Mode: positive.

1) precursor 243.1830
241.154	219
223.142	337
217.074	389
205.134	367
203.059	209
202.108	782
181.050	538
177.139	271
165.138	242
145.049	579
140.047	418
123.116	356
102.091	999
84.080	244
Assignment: Fragments with one fitting formula: 84.080 C5H10N+. tR 71 s.

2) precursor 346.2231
346.224	293	C17H32NO6+ (precursor)
233.078	346
229.037	63
217.075	64
163.075	61	C10H11O2+ (C7H21NO4 lost)
151.039	64	C8H7O3+ (C9H25NO3 lost)
145.050	107	C6H9O4+
128.107	126	C7H14NO+
123.115	335	C9H15+
105.034	90	C7H5O+
102.091	999	C5H12NO+
101.023	57	C4H5O3+
84.080	106	C5H10N+
81.070	68	C6H9+
Assignment: Ion C17H32NO6+, likely [M+H]+ of C17H31NO6; structure open. tR 72 s.
Structure candidates for C17H31NO6 [M+H]+, most likely first: CC1(C)CC(OC(=O)CCC(=O)OCCO)CC(C)(C)N1CCO (in silico): 0.14 | CC1(C)CC(OCCOC(=O)CCC(=O)O)CC(C)(C)N1CCO (in silico): 0.04 | other: 0.82

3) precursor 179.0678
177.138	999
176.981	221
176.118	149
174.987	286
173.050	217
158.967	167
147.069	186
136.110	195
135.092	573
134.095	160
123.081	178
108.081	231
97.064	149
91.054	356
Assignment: Unknown. tR 76 s.

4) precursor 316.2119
316.213	235	C16H30NO5+ (precursor)
217.127	80
216.123	999	C10H18NO4+ (C6H12O lost)
176.091	209	C7H14NO4+ (C9H16O lost)
159.065	481	C7H11O4+ (C9H19NO lost)
150.063	52
149.059	456	C9H9O2+ (C7H21NO3 lost)
144.066	57	C6H10NO3+ (C10H20O2 lost)
115.038	173	C5H7O3+
105.033	188	C7H5O+
102.091	84	C5H12NO+
99.044	127	C5H7O2+
85.065	46	C5H9O+
84.081	58	C5H10N+
Assignment: [M+H]+ of C16H29NO5; a weak lead is COC(=O)CCC(=O)OCCN1C(C)(C)CC(O)CC1(C)C or something close to it. tR 82 s.
Structure candidates for C16H29NO5 [M+H]+, most likely first: COC(=O)CCC(=O)OCCN1C(C)(C)CC(O)CC1(C)C: 0.41 | C=C(CC(=O)OC)OOCCN1C(C)(C)CC(O)CC1(C)C: 0.07 | COC(=O)CCC(=O)OCCN1C(C)(C)CCC(O)C1(C)C: 0.05 | other: 0.47

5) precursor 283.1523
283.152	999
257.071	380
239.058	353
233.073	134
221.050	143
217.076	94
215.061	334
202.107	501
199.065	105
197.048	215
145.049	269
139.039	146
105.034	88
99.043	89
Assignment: Unknown. tR 89 s.

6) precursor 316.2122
316.212	279	C16H30NO5+ (precursor)
217.127	103
216.123	999	C10H18NO4+ (C6H12O lost)
176.092	198	C7H14NO4+ (C9H16O lost)
159.065	500	C7H11O4+ (C9H19NO lost)
149.059	243	C9H9O2+ (C7H21NO3 lost)
144.065	58	C6H10NO3+ (C10H20O2 lost)
123.117	38
115.038	173	C5H7O3+
105.033	105	C7H5O+
102.091	71	C5H12NO+
99.043	130	C5H7O2+
85.065	60	C5H9O+
84.080	46	C5H10N+
Assignment: Tentatively COC(=O)CCC(=O)OCCN1C(C)(C)CC(O)CC1(C)C (C16H29NO5, [M+H]+). tR 92 s.
Structure candidates for C16H29NO5 [M+H]+, most likely first: COC(=O)CCC(=O)OCCN1C(C)(C)CC(O)CC1(C)C: 0.63 | C=C(CC(=O)OC)OOCCN1C(C)(C)CC(O)CC1(C)C: 0.06 | COC(=O)CCC(=O)OCCN1C(C)(C)CCC(O)C1(C)C: 0.03 | other: 0.28

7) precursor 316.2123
316.213	280	C16H30NO5+ (precursor)
217.126	85
216.123	999	C10H18NO4+ (C6H12O lost)
176.091	197	C7H14NO4+ (C9H16O lost)
159.065	483	C7H11O4+ (C9H19NO lost)
149.060	258	C9H9O2+ (C7H21NO3 lost)
144.066	54	C6H10NO3+ (C10H20O2 lost)
123.116	40	C9H15+ (C7H15NO5 lost)
115.039	190	C5H7O3+
105.033	96	C7H5O+
102.091	89	C5H12NO+
99.044	129	C5H7O2+
85.064	59	C5H9O+
84.081	40	C5H10N+
Assignment: Tentatively COC(=O)CCC(=O)OCCN1C(C)(C)CC(O)CC1(C)C (C16H29NO5, [M+H]+). tR 94 s.
Structure candidates for C16H29NO5 [M+H]+, most likely first: COC(=O)CCC(=O)OCCN1C(C)(C)CC(O)CC1(C)C: 0.63 | C=C(CC(=O)OC)OOCCN1C(C)(C)CC(O)CC1(C)C: 0.06 | COC(=O)CCC(=O)OCCN1C(C)(C)CCC(O)C1(C)C: 0.03 | other: 0.28

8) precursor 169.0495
169.053	36
153.019	33
141.055	324	C7H9O3+ (CO lost)
126.030	319
111.042	64
111.007	999	C5H3O3+ (C3H6O lost)
109.065	36
109.029	42	C6H5O2+ (C2H4O2 lost)
105.045	27
98.037	37
84.959	108
81.033	33
80.055	25
68.997	109	C3HO2+ (C5H8O2 lost)
Assignment: Tentatively 2,6-Dimethoxyquinone, COC1=CC(=O)C=C(OC)C1=O (C8H8O4, [M+H]+). Class: Organooxygen compounds. tR 99 s.
Structure candidates for C8H8O4 [M+H]+, most likely first: 2,6-Dimethoxyquinone, COC1=CC(=O)C=C(OC)C1=O: 0.59 | 2,5-Dimethoxy-1,4-benzoquinone, COC1=CC(=O)C(OC)=CC1=O: 0.14 | 4,5-dimethoxycyclohexa-3,5-diene-1,2-dione, COC1=CC(=O)C(=O)C=C1OC: 0.05 | 3,5-dimethoxycyclohexa-3,5-diene-1,2-dione, COC1=CC(=O)C(=O)C(OC)=C1: 0.04 | other: 0.18

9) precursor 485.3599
485.359	559	C26H49N2O6+ (precursor)
339.110	30
302.196	132	C15H28NO5+ (C11H21NO lost)
285.164	34
284.154	131
283.152	999	C15H23O5+
283.114	115
265.141	36
257.070	62
223.093	50	C7H15N2O6+
184.169	33
128.107	49	C7H14NO+
123.117	93	C9H15+
102.091	429	C5H12NO+
Assignment: Tentatively CC1(C)CC(OC(=O)CCC(=O)OC2CC(C)(C)N(CCO)C(C)(C)C2)CC(C)(C)N1CCO (C26H48N2O6, [M+H]+). This scan alone may not settle the call. tR 102 s.
Structure candidates for C26H48N2O6 [M+H]+, most likely first: CC1(C)CC(OC(=O)CCC(=O)OC2CC(C)(C)N(CCO)C(C)(C)C2)CC(C)(C)N1CCO: 0.62 | CCON1C(C)(C)CC(OC(=O)CCC(=O)OC2CC(C)(C)N(OCC)C(C)(C)C2)CC1(C)C: 0.03 | other: 0.35

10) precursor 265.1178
257.071	116
238.037	97
234.953	124
215.063	110
215.028	116
197.012	99
158.997	99
147.077	135	C5H11N2O3+ (C8H6O lost)
139.038	114	C7H7O3+ (C6H10N2O lost)
136.075	183	C8H10NO+ (C5H7NO3 lost)
130.050	999	C5H8NO3+ (C8H9NO lost)
120.080	204	C8H10N+ (C5H7NO4 lost)
91.055	451	C7H7+ (C6H10N2O4 lost)
84.044	286	C4H6NO+ (C9H11NO3 lost)
Assignment: Tentatively Phenylacetylglutamine, NC(=O)CCC(NC(=O)Cc1ccccc1)C(=O)O (C13H16N2O4, [M+H]+). Class: Carboxylic acids and derivatives. tR 106 s.
Structure candidates for C13H16N2O4 [M+H]+, most likely first: Phenylacetylglutamine, NC(=O)CCC(NC(=O)Cc1ccccc1)C(=O)O: 0.56 | other: 0.44

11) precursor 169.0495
141.054	331	C7H9O3+ (CO lost)
126.030	308
124.016	46
112.011	24
111.043	35
111.007	999	C5H3O3+ (C3H6O lost)
109.028	24
84.959	113
81.033	33
68.997	98	C3HO2+ (C5H8O2 lost)
Assignment: Tentatively 2,6-Dimethoxyquinone, COC1=CC(=O)C=C(OC)C1=O (C8H8O4, [M+H]+). Class: Organooxygen compounds. tR 109 s.
Structure candidates for C8H8O4 [M+H]+, most likely first: 2,6-Dimethoxyquinone, COC1=CC(=O)C=C(OC)C1=O: 0.60 | 2,5-Dimethoxy-1,4-benzoquinone, COC1=CC(=O)C(OC)=CC1=O: 0.14 | 4,5-dimethoxycyclohexa-3,5-diene-1,2-dione, COC1=CC(=O)C(=O)C=C1OC: 0.05 | 3,5-dimethoxycyclohexa-3,5-diene-1,2-dione, COC1=CC(=O)C(=O)C(OC)=C1: 0.04 | other: 0.17

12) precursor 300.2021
281.135	132
281.025	80
255.049	96
237.037	246
235.047	84
217.038	88
203.055	76
181.061	85
174.985	114
137.060	999	C8H9O2+ (C4H21NO5 lost)
133.085	224	C6H13O3+ (piece *CCOCCOCCO)
122.036	102
91.054	77	C7H7+
89.059	451	C4H9O2+ (piece *CCOCCO)
Assignment: Likely Hexaethylene glycol, OCCOCCOCCOCCOCCOCCO (C12H26O7, [M+NH4]+). This scan alone may not settle the call. tR 115 s.
Structure candidates for C12H26O7 [M+NH4]+, most likely first: Hexaethylene glycol, OCCOCCOCCOCCOCCOCCO: 0.79 | other: 0.21

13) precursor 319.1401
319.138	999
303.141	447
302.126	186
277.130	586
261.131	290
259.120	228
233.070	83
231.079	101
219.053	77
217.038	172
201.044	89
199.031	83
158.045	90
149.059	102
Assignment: Neutral losses: C2H2O to 277.130, C2H4O2 to 259.120. tR 118 s.

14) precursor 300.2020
283.174	49	C12H27O7+ (NH3 lost)
281.134	53
281.026	63
255.049	56
237.039	77
221.070	54
203.061	49
177.113	87
153.069	52
139.122	46
137.060	999	C8H9O2+ (C4H21NO5 lost)
133.086	251	C6H13O3+ (piece *CCOCCOCCO)
122.036	90
89.059	424	C4H9O2+ (piece *CCOCCO)
Assignment: Likely Hexaethylene glycol, OCCOCCOCCOCCOCCOCCO (C12H26O7, [M+NH4]+). Class: Organooxygen compounds. tR 122 s.
Structure candidates for C12H26O7 [M+NH4]+, most likely first: Hexaethylene glycol, OCCOCCOCCOCCOCCOCCO: 0.90 | other: 0.10

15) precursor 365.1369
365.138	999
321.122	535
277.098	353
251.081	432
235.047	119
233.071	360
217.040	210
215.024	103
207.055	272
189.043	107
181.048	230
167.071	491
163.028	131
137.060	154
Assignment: The ion is C20H22NaO5+. Another ion of the same compound would help confirm this. tR 122 s.

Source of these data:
Organism: Homo sapiens
Instrument: impact
Method: C18 reverse phase, positive ESI, Bruker Maxis Impact
Clinical group: healthy
Material: feces
Extract: methanol-water (1:1)
Study: SEED Grants - - Fecal
Keywords: GNPS, SEED Grants, Metabolomics, Fecal
